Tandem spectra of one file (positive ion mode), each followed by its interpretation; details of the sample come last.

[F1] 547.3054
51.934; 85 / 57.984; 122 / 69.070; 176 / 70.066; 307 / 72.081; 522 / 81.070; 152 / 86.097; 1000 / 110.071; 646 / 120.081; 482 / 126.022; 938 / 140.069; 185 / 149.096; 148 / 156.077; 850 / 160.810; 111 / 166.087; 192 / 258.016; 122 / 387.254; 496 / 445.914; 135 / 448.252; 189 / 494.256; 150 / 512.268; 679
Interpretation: Ion formula probably C26H47N2O8S+. This ion alone may not settle the call. Retention 4.0 min.
Assigned peaks: 512.268 C26H42NO7S+ (H2O + NH3 lost) | 494.256 C26H40NO6S+ (2 H2O + NH3 lost) | 448.252 C25H38NO4S+ (CH9NO4 lost) | 387.254 C24H35O4+ | 166.087 C9H12NO2+ | 149.096 C10H13O+ | 126.022 C2H8NO3S+ | 120.081 C8H10N+ | 86.097 C5H12N+ | 81.070 C6H9+ | 72.081 C4H10N+ | 70.066 C4H8N+ | 69.070 C5H9+

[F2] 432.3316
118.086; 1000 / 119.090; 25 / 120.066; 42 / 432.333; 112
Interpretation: Tentative formulas, best first: C23H46NO6+ (score 0.88, explains 82%). Assuming C23H46NO6+: fragments: 120.066 C4H10NO3+, 118.086 C5H12NO2+. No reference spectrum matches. Retention 4.0 min.

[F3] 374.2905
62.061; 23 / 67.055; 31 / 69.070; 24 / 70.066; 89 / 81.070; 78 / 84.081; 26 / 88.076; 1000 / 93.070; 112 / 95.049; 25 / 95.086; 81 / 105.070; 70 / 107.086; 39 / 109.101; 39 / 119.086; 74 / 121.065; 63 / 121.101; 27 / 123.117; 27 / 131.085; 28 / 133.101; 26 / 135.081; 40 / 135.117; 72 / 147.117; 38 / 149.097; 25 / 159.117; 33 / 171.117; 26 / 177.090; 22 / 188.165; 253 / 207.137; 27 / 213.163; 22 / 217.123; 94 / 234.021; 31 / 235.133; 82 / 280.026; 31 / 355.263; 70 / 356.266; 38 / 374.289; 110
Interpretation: Likely formula C20H39NO5 ([M+H]+, ion C20H40NO5+). This scan alone may not settle the call. Retention 4.0 min.
Assigned peaks: 374.289 precursor | 188.165 C10H22NO2+ | 135.117 C10H15+ | 121.065 C8H9O+ | 119.086 C9H11+ | 105.070 C8H9+ | 95.086 C7H11+ | 93.070 C7H9+ | 88.076 C4H10NO+ | 81.070 C6H9+ | 70.066 C4H8N+

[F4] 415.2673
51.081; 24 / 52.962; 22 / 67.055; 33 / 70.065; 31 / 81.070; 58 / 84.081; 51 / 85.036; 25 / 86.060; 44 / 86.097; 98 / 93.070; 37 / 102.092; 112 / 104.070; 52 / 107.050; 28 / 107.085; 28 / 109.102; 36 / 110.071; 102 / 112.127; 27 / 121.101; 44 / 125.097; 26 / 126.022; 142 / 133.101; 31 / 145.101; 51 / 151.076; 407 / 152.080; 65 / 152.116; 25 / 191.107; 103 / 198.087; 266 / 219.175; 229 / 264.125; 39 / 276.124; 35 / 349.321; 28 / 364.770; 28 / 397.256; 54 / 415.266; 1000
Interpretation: Precursor loses H2O to 397.256. Fragments with one fitting formula: 145.101 C11H13+, 133.101 C10H13+, 121.101 C9H13+, 110.071 C5H8N3+, 109.102 C8H13+, 107.085 C8H11+, 107.050 C7H7O+, 104.070 C4H10NO2+, 102.092 C5H12NO+, 93.070 C7H9+, 86.097 C5H12N+, 86.060 C4H8NO+, 84.081 C5H10N+, 81.070 C6H9+, 70.065 C4H8N+, 67.055 C5H7+. Often a marker: 110.071 (histidine immonium), 86.097 (leucine or isoleucine immonium); isomers are possible. No confident formula. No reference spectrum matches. Retention 4.0 min.

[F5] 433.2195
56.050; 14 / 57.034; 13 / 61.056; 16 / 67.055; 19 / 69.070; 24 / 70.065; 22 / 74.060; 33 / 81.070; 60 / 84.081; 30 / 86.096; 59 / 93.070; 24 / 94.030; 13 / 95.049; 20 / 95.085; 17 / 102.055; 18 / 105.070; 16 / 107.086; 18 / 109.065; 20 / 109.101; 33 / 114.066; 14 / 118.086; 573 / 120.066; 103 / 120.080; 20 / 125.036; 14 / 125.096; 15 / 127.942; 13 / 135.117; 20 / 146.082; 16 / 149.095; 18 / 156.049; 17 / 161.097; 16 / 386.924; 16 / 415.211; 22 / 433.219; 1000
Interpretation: Fragments with one fitting formula: 120.066 C4H10NO3+, 118.086 C5H12NO2+, 109.101 C8H13+, 86.096 C5H12N+, 84.081 C5H10N+, 81.070 C6H9+, 74.060 C3H8NO+. Tentative formulas, best first: C19H33N2O9+ (score 0.16, explains 89%). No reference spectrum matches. Retention 3.9 min.

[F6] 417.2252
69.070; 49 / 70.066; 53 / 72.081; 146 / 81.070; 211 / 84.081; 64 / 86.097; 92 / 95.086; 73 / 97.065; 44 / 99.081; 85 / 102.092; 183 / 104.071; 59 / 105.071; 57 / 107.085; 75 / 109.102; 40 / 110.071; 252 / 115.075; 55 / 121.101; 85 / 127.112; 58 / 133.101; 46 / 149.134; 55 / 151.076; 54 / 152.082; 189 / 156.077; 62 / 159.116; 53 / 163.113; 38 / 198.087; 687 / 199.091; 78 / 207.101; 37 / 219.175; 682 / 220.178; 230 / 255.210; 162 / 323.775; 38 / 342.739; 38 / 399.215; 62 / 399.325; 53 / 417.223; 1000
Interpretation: Fragments with one fitting formula: 163.113 C11H15O+, 159.116 C12H15+, 156.077 C6H10N3O2+, 152.082 C7H10N3O+, 133.101 C10H13+, 127.112 C8H15O+, 121.101 C9H13+, 110.071 C5H8N3+, 109.102 C8H13+, 107.085 C8H11+, 105.071 C8H9+, 104.071 C4H10NO2+, 102.092 C5H12NO+, 99.081 C6H11O+, 97.065 C6H9O+, 95.086 C7H11+, 86.097 C5H12N+, 84.081 C5H10N+, 81.070 C6H9+, 72.081 C4H10N+, 70.066 C4H8N+, 69.070 C5H9+. Often a marker: 110.071 (histidine immonium); isomers are possible. Tentative formulas, best first: C20H29N6O4+ (score 0.20, explains 96%). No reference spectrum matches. Retention 4.0 min.

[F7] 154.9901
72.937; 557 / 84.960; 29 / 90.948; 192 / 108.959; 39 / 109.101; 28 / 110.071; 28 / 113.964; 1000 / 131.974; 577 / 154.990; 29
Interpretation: Reads as inorganic or metal-containing ion. Retention 3.9 min.

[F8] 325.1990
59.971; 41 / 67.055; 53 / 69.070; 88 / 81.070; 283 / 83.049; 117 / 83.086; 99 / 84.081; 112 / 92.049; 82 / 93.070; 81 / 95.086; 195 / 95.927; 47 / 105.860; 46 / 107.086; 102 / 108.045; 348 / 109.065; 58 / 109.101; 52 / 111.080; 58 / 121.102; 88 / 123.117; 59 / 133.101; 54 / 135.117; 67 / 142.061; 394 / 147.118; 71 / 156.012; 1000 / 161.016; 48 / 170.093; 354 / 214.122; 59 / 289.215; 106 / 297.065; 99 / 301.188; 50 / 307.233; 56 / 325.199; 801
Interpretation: Fragments with one fitting formula: 142.061 C5H8N3O2+, 135.117 C10H15+, 133.101 C10H13+, 123.117 C9H15+, 121.102 C9H13+, 109.101 C8H13+, 109.065 C7H9O+, 108.045 C6H6NO+, 107.086 C8H11+, 95.086 C7H11+, 93.070 C7H9+, 92.049 C6H6N+, 84.081 C5H10N+, 83.086 C6H11+, 83.049 C5H7O+, 81.070 C6H9+, 69.070 C5H9+, 67.055 C5H7+. No confident formula. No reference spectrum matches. Retention 4.0 min.
